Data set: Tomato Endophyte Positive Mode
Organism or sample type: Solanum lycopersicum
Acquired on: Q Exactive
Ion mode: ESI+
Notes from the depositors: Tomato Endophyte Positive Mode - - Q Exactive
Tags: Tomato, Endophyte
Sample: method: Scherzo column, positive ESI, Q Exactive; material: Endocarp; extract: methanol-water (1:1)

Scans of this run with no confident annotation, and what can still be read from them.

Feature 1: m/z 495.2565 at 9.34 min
495.2570 (100, precursor), 315.1935 (60, C18H28NaO3+), 203.0529 (27, C6H12NaO6+), 333.2036 (25, C18H30NaO4+), 451.1919 (8), 289.0531 (7, C9H14NaO9+), 317.2082 (6, C18H30NaO3+), 477.2023 (4), 229.1201 (3, C13H18NaO2+), 201.0377 (3, C6H10NaO6+), 185.0420 (3, C6H10NaO5+), 163.0394 (3, C9H7O3+), 409.1856 (3)
Interpretation: Ion formula probably C24H40NaO9+.

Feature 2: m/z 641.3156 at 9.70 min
365.1063 (100, C12H22NaO11+), 641.3172 (41, precursor), 363.0906 (20, C12H20NaO11+), 305.0841 (5, C10H18NaO9+)
Interpretation: C30H50NaO13+; most likely C30H50O13 as [M+Na]+. No structure assigned. This scan alone may not settle the call.

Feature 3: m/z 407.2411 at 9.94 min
407.2419 (100, precursor), 199.0370 (12), 177.0550 (12, C10H9O3+), 145.0287 (7, C9H5O2+), 231.0116 (3), 117.0338 (2, C8H5O+), 149.0599 (1, C9H9O2+), 333.2053 (1), 89.0388 (1, C7H5+), 81.0701 (1, C6H9+)
Interpretation: Ion formula probably C21H36NaO6+. This ion alone may not settle the call.

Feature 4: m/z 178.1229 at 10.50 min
178.1228 (100, precursor), 119.0494 (79, C8H7O+ loss of C3H9N), 91.0544 (46, C7H7+ loss of C4H9NO), 146.0321 (19), 118.0370 (10), 150.0537 (7), 90.0420 (4), 122.0605 (3, C7H8NO+ loss of C4H8)
Interpretation: Ion formula C11H16NO+; adduct and structure open. This scan alone may not settle the call.
Ranked candidates for C11H16NO [M]+: [(E)-2-(4-hydroxyphenyl)ethenyl]-trimethylazanium, C[N+](C)(C)C=Cc1ccc(O)cc1 (0.11) | trimethyl(phenacyl)azanium, C[N+](C)(C)CC(=O)c1ccccc1 (0.09) | trimethyl-(4-methylbenzoyl)azanium, Cc1ccc(C(=O)[N+](C)(C)C)cc1 (0.05) | (2-formylphenyl)methyl-trimethylazanium, C[N+](C)(C)Cc1ccccc1C=O (0.05) | other (0.70)

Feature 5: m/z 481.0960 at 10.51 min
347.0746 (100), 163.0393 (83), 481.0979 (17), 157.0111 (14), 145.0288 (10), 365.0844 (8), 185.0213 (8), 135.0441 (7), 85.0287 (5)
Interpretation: Formula candidates: C19H22NaO13+, score 0.81. Top candidate: [M+Na]+ of C19H22O13. Under C19H22NaO13+: fragment formulas: 365.0844 C15H18NaO9+, 347.0746 C15H16NaO8+, 185.0213 C9H6NaO3+, 163.0393 C9H7O3+, 157.0111 C4H6NaO5+, 145.0288 C9H5O2+, 135.0441 C8H7O2+, 85.0287 C4H5O2+.

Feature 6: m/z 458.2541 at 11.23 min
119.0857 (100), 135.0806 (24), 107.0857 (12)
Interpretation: Formula candidates: C26H36NO6+, score 0.88. Under C26H36NO6+: peaks explained: 135.0806 C9H11O+, 119.0857 C9H11+, 107.0857 C8H11+.

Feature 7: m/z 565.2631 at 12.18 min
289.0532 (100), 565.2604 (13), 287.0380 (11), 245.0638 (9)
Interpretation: Formula candidates: C27H42NaO11+, score 0.53. Top candidate: [M+Na]+ of C27H42O11. Under C27H42NaO11+: main product ions: 289.0532 C9H14NaO9+, 287.0380 C9H12NaO9+, 245.0638 C8H14NaO7+.

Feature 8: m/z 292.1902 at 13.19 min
121.0650 (100, C8H9O+), 138.0915 (35, C8H12NO+), 292.1906 (18, precursor), 109.1013 (9, C8H13+), 93.0700 (4, C7H9+)
Interpretation: C17H26NO3+; most likely C17H25NO3 as [M+H]+. No structure assigned.
Ranked candidates for C17H25NO3 [M+H]+: N-[2-(4-hydroxyphenyl)ethyl]-3-oxononanamide, CCCCCCC(=O)CC(=O)NCCc1ccc(O)cc1 (0.36) | CC(=O)CCCCCCC(=O)NCCc1ccc(O)cc1 (in silico) (0.03) | other (0.61)

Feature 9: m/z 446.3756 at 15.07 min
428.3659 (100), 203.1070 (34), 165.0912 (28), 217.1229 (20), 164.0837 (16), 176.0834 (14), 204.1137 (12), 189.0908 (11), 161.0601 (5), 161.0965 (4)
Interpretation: Precursor loses H2O to 428.3659. Formula candidates: C27H48N3O2+, score 0.82. Top candidate: [M+H]+ of C27H47N3O2. Under C27H48N3O2+: main product ions: 428.3659 C27H46N3O+, 217.1229 C14H17O2+, 204.1137 C11H14N3O+, 203.1070 C13H15O2+, 189.0908 C12H13O2+, 165.0912 C10H13O2+, 161.0965 C11H13O+, 161.0601 C10H9O2+.

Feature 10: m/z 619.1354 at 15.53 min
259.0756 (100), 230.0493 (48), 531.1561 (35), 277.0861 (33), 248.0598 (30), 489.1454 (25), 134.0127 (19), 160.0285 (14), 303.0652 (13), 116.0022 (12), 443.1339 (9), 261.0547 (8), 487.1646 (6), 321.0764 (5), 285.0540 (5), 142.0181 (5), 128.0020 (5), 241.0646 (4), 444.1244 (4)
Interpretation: Formula candidates: C27H33Cl2O12+, score 0.09.
